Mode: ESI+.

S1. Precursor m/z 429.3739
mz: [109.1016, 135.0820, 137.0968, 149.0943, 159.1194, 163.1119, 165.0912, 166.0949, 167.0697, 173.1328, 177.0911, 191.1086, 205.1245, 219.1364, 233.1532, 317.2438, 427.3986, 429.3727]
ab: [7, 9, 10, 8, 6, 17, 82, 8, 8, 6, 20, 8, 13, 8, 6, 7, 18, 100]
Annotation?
Composition C29H49O2+; not identified further. This scan alone may not settle the call. Observed at 535 s.
Annotated peaks: m/z 429.3727 C29H49O2+ (precursor) | m/z 233.1532 C15H21O2+ | m/z 177.0911 C11H13O2+ | m/z 173.1328 C13H17+ | m/z 165.0912 C10H13O2+ | m/z 163.1119 C11H15O+ | m/z 137.0968 C9H13O+ | m/z 109.1016 C8H13+

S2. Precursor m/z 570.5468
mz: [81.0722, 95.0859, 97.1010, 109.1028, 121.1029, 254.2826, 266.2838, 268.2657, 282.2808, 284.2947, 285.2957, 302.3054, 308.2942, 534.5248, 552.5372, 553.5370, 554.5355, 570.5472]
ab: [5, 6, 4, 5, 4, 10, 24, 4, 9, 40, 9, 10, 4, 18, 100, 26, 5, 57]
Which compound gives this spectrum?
Tentatively the lipid Cer 35:0;O3 (C35H71NO4, [M+H]+). Observed at 536 s.
Annotated peaks: m/z 570.5472 C35H72NO4+ (precursor) | m/z 552.5372 C35H70NO3+ | m/z 534.5248 C35H68NO2+ | m/z 302.3054 C18H40NO2+ | m/z 284.2947 C18H38NO+ | m/z 282.2808 C18H36NO+ | m/z 266.2838 C18H36N+ | m/z 95.0859 C7H11+

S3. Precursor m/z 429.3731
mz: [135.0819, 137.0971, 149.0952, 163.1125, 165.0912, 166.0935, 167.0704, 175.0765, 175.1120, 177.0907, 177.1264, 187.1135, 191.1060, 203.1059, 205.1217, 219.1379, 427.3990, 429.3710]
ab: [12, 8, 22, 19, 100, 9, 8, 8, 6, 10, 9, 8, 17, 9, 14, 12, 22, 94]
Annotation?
Composition C29H49O2+; not identified further. This scan alone may not settle the call. Observed at 536 s.
Annotated peaks: m/z 429.3710 C29H49O2+ (precursor) | m/z 219.1379 C14H19O2+ | m/z 205.1217 C13H17O2+ | m/z 191.1060 C12H15O2+ | m/z 177.0907 C11H13O2+ | m/z 175.1120 C12H15O+ | m/z 175.0765 C11H11O2+ | m/z 165.0912 C10H13O2+ | m/z 163.1125 C11H15O+ | m/z 137.0971 C9H13O+

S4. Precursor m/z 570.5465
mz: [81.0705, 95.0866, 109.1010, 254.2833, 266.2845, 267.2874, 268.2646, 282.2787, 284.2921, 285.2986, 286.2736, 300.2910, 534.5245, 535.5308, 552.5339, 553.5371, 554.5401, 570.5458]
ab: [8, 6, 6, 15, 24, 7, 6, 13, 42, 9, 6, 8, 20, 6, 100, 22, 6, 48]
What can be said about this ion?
Tentatively the lipid Cer 35:0;O3 (C35H71NO4, [M+H]+). Observed at 537 s.
Annotated peaks: m/z 570.5458 C35H72NO4+ (precursor) | m/z 552.5339 C35H70NO3+ | m/z 534.5245 C35H68NO2+ | m/z 300.2910 C18H38NO2+ | m/z 286.2736 C17H36NO2+ | m/z 282.2787 C18H36NO+ | m/z 268.2646 C17H34NO+ | m/z 266.2845 C18H36N+ | m/z 109.1010 C8H13+ | m/z 95.0866 C7H11+ | m/z 81.0705 C6H9+

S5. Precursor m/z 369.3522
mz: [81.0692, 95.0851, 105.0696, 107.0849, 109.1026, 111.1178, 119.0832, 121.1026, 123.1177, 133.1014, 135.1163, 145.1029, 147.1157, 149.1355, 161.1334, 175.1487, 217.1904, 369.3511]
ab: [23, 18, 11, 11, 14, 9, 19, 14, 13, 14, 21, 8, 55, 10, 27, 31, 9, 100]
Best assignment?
Composition C27H45+; not identified further. This scan alone may not settle the call. Observed at 548 s.
Annotated peaks: m/z 369.3511 C27H45+ (precursor) | m/z 175.1487 C13H19+ | m/z 161.1334 C12H17+ | m/z 135.1163 C10H15+ | m/z 133.1014 C10H13+ | m/z 123.1177 C9H15+ | m/z 111.1178 C8H15+ | m/z 107.0849 C8H11+ | m/z 105.0696 C8H9+ | m/z 95.0851 C7H11+ | m/z 81.0692 C6H9+

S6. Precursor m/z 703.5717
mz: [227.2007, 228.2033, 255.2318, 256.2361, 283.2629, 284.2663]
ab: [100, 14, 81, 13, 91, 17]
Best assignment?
[M+H]+ of C40H78O9; probably CCCCCCCCCCCCCCCC(=O)OCCOCCOCCOCCOCCOCCOC(=O)CCCCCCCCCCC or a near isomer. Observed at 548 s.
Annotated peaks: m/z 283.2629 C18H35O2+ | m/z 255.2318 C16H31O2+ | m/z 227.2007 C14H27O2+

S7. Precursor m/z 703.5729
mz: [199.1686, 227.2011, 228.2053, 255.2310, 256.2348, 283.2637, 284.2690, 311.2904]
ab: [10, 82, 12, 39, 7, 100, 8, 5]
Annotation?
[M+H]+ of C40H78O9; probably CCCCCCCCCCCCCCCC(=O)OCCOCCOCCOCCOCCOCCOC(=O)CCCCCCCCCCC or a near isomer. Observed at 550 s.
Annotated peaks: m/z 283.2637 C18H35O2+ | m/z 255.2310 C16H31O2+ | m/z 227.2011 C14H27O2+ | m/z 199.1686 C12H23O2+

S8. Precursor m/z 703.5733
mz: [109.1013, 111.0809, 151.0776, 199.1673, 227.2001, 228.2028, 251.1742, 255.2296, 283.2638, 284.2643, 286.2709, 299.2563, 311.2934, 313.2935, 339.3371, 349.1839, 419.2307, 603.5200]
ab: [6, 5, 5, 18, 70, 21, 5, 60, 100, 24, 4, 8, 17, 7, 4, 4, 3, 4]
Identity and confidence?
By mass alone: 111.0809 C7H11O+, 109.1013 C8H13+. Observed at 551 s.

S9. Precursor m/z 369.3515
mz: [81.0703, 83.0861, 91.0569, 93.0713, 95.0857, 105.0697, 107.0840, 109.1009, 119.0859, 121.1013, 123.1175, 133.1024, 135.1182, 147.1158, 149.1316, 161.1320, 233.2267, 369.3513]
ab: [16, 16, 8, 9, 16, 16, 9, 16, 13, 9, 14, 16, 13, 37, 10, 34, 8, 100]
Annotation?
Composition C27H45+; not identified further. Observed at 552 s.
Annotated peaks: m/z 369.3513 C27H45+ (precursor) | m/z 233.2267 C17H29+ | m/z 161.1320 C12H17+ | m/z 123.1175 C9H15+ | m/z 121.1013 C9H13+ | m/z 119.0859 C9H11+ | m/z 109.1009 C8H13+ | m/z 105.0697 C8H9+ | m/z 95.0857 C7H11+ | m/z 83.0861 C6H11+ | m/z 81.0703 C6H9+
Structure candidates, most likely first: CC(C)CCCC(C)C1CCC2C3C=CC4=CCCCC4(C)C3CCC12C as [M+H]+: 12% | Cholesterol, CC(C)CCCC(C)C1CCC2C3CC=C4CC(O)CCC4(C)C3CCC12C as [M+H-H2O]+: 9% | Cholesta-3,5-diene, CC(C)CCCC(C)C1CCC2C3CC=C4C=CCCC4(C)C3CCC12C as [M+H]+: 7% | not listed: 72%

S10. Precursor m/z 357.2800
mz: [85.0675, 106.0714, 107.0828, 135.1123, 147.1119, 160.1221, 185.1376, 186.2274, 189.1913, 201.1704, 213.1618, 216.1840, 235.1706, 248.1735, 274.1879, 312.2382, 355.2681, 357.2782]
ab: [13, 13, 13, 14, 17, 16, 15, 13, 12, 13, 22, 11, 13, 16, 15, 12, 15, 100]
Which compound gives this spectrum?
Composition C24H37O2+; not identified further. This scan alone may not settle the call. Much of the strong signal is not assigned to this ion. Observed at 552 s.

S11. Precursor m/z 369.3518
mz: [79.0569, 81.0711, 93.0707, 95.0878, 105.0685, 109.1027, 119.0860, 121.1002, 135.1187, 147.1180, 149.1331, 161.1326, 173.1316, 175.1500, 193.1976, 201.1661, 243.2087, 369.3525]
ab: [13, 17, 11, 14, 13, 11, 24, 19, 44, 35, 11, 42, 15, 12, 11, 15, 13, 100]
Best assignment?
Composition C27H45+; not identified further. This scan alone may not settle the call. Observed at 553 s.

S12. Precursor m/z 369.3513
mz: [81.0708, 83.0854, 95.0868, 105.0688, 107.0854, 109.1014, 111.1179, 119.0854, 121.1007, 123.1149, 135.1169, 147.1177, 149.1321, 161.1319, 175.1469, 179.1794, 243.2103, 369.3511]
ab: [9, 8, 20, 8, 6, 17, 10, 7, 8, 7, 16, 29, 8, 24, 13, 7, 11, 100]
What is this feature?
Tentatively 5-beta-cholestan-3-beta,6-beta-diol, CC(C)CCCC(C)C1CCC2C3CC(O)C4CC(O)CCC4(C)C3CCC12C or a related isomer (C27H48O2, [M+H-2H2O]+). Class: Steroids and steroid derivatives. Observed at 553 s.
Annotated peaks: m/z 369.3511 C27H45+ (precursor) | m/z 243.2103 C18H27+ | m/z 179.1794 C13H23+ | m/z 161.1319 C12H17+ | m/z 149.1321 C11H17+ | m/z 147.1177 C11H15+ | m/z 135.1169 C10H15+ | m/z 121.1007 C9H13+ | m/z 119.0854 C9H11+ | m/z 111.1179 C8H15+ | m/z 109.1014 C8H13+ | m/z 107.0854 C8H11+ | m/z 83.0854 C6H11+ | m/z 81.0708 C6H9+
Structure candidates, most likely first: Cholesterol, CC(C)CCCC(C)C1CCC2C3CC=C4CC(O)CCC4(C)C3CCC12C as [M+H-H2O]+: 30% | 5-beta-cholestan-3-beta,6-beta-diol, CC(C)CCCC(C)C1CCC2C3CC(O)C4CC(O)CCC4(C)C3CCC12C as [M+H-2H2O]+: 5% | not listed: 65%

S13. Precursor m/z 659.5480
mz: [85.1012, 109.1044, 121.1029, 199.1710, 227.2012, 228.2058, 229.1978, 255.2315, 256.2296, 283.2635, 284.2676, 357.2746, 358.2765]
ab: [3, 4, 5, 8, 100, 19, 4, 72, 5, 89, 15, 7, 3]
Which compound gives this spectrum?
[M+H]+ of C38H74O8; probably CCCCCCCCCCCCCCCC(=O)OCCOCCOCCOCCOCCOC(=O)CCCCCCCCCCC or a near isomer. Observed at 554 s.
Annotated peaks: m/z 283.2635 C18H35O2+ | m/z 255.2315 C16H31O2+ | m/z 227.2012 C14H27O2+

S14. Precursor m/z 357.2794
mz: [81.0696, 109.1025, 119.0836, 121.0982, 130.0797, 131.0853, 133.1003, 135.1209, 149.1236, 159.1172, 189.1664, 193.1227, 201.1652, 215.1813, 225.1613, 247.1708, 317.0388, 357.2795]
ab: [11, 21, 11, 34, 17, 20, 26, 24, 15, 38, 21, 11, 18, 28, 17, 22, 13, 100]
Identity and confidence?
Composition C24H37O2+; not identified further. Observed at 555 s.

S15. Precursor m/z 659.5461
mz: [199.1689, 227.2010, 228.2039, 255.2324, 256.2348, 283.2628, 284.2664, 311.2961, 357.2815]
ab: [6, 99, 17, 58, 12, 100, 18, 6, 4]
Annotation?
[M+H]+ of C38H74O8; probably CCCCCCCCCCCCCCCC(=O)OCCOCCOCCOCCOCCOC(=O)CCCCCCCCCCC or a near isomer. Observed at 556 s.
Annotated peaks: m/z 311.2961 C20H39O2+ | m/z 283.2628 C18H35O2+ | m/z 255.2324 C16H31O2+ | m/z 227.2010 C14H27O2+ | m/z 199.1689 C12H23O2+

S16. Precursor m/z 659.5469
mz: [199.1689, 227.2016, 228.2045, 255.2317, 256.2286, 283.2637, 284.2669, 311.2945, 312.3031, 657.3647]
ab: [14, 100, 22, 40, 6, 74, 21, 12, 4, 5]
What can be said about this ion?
Tentatively CCCCCCCCCCCCCCCC(=O)OCCOCCOCCOCCOCCOC(=O)CCCCCCCCCCC or a related isomer (C38H74O8, [M+H]+). Observed at 557 s.
Annotated peaks: m/z 311.2945 C20H39O2+ | m/z 283.2637 C18H35O2+ | m/z 255.2317 C16H31O2+ | m/z 227.2016 C14H27O2+ | m/z 199.1689 C12H23O2+

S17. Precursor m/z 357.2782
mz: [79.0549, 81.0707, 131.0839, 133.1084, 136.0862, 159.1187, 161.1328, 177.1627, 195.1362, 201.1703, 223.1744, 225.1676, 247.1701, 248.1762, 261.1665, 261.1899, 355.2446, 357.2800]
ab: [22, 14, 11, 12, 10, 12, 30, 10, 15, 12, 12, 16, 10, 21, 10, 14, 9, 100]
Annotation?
Best ion formula, uncertain: C24H37O2+. Observed at 557 s.

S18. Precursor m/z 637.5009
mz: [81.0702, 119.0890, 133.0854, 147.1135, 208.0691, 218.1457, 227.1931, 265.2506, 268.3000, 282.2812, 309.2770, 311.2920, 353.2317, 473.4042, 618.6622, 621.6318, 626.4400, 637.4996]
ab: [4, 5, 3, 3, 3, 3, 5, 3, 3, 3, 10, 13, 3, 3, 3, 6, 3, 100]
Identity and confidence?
By mass alone: 147.1135 C6H15N2O2+, 81.0702 C6H9+. Observed at 563 s.

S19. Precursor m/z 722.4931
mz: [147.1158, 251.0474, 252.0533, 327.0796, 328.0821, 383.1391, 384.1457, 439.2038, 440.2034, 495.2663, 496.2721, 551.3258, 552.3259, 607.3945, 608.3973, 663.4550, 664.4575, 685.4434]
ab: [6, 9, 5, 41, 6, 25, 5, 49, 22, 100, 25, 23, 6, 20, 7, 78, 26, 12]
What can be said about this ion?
Best ion formula, uncertain: C44H69NO5P+. Observed at 569 s.
Annotated peaks: m/z 663.4550 C42H64O4P+ | m/z 552.3259 C33H47NO4P+ | m/z 495.2663 C30H40O4P+ | m/z 439.2038 C26H32O4P+ | m/z 251.0474 C12H12O4P+

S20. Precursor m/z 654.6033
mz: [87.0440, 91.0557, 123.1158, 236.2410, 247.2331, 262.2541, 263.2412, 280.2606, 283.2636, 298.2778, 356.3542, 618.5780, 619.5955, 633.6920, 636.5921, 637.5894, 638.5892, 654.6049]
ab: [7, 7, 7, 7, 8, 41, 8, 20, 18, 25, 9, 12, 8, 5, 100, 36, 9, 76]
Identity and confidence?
Likely formula C40H79NO5 ([M+H]+, ion C40H80NO5+). Observed at 598 s.
Annotated peaks: m/z 654.6049 C40H80NO5+ (precursor) | m/z 636.5921 C40H78NO4+ | m/z 356.3542 C22H46NO2+ | m/z 283.2636 C18H35O2+ | m/z 262.2541 C18H32N+ | m/z 87.0440 C4H7O2+

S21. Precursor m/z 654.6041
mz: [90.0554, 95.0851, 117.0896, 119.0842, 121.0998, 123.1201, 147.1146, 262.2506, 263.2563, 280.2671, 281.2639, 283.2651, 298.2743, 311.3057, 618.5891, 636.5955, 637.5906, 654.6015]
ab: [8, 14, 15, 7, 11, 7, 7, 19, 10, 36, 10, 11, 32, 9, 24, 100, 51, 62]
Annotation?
Likely formula C40H79NO5 ([M+H]+, ion C40H80NO5+). Observed at 600 s.

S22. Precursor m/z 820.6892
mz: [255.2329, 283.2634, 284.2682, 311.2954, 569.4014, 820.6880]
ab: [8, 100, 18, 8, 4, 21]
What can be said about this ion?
Best ion formula, uncertain: C46H94NO10+. Observed at 603 s.
Annotated peaks: m/z 820.6880 C46H94NO10+ (precursor) | m/z 311.2954 C20H39O2+ | m/z 283.2634 C18H35O2+ | m/z 255.2329 C16H31O2+
Structure candidates for C46H90O10 [M+NH4]+, most likely first: CCCCCCCCCCCCCCCC(=O)OCCOCCOCCOCCOCCOCCOCCOC(=O)CCCCCCCCCCCCCCC: 53% | not listed: 47%

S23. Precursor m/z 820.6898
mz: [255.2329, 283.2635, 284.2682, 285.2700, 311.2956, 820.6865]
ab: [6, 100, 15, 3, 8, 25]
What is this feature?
Best ion formula, uncertain: C46H94NO10+. Observed at 604 s.
Annotated peaks: m/z 820.6865 C46H94NO10+ (precursor) | m/z 311.2956 C20H39O2+ | m/z 283.2635 C18H35O2+ | m/z 255.2329 C16H31O2+
Structure candidates for C46H90O10 [M+NH4]+, most likely first: CCCCCCCCCCCCCCCC(=O)OCCOCCOCCOCCOCCOCCOCCOC(=O)CCCCCCCCCCCCCCC: 53% | not listed: 47%

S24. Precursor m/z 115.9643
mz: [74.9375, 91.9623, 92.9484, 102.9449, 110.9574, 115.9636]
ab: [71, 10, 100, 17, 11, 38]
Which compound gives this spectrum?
Reads as inorganic or metal-containing ion. Observed at 613 s.

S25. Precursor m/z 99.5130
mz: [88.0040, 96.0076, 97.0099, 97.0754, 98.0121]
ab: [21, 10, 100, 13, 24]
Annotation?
Not annotated. Observed at 613 s.

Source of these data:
Organism or sample type: Homo sapiens
Instrument: maXis
Study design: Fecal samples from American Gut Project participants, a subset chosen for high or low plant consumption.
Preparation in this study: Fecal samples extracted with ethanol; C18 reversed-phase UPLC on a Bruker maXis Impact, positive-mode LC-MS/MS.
Method: C18 RP-UPLC, Bruker maXis Impact, positive mode
Material: feces
Extract: ethanol
Data set: AGP high/low plant consumption subset
Tags: fecal, human
